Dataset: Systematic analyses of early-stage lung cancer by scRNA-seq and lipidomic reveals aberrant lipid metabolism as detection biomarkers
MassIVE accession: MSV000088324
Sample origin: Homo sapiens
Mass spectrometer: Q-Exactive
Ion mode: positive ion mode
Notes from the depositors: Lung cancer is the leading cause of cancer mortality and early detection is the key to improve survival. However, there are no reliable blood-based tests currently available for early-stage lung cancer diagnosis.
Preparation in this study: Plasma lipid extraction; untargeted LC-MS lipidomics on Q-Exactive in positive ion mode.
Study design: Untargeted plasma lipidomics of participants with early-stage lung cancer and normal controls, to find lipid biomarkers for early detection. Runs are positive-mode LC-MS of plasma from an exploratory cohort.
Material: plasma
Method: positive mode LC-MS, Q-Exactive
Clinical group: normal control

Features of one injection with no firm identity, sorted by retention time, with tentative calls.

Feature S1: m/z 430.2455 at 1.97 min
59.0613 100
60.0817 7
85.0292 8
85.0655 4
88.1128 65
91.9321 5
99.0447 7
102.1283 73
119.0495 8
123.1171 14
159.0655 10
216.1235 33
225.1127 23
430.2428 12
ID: By mass alone: 102.1283 C6H16N+, 88.1128 C5H14N+, 85.0292 C4H5O2+, 60.0817 C3H10N+, 59.0613 C2H7N2+.

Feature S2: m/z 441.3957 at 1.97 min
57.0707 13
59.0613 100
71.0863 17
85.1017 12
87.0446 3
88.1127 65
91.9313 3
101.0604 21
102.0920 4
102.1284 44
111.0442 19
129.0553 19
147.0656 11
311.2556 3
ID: Tentative formulas, best first: C28H49N4+ 0.10. By mass alone: 102.1284 C6H16N+, 88.1127 C5H14N+, 85.1017 C6H13+, 71.0863 C5H11+, 59.0613 C2H7N2+, 57.0707 C4H9+.

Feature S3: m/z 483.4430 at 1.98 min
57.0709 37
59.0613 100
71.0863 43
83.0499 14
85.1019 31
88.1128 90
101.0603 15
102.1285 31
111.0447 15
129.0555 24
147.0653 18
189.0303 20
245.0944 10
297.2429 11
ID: Composition C30H59O4+; not identified further. A better scan would help confirm this. Much of the strong signal is not assigned to this ion.
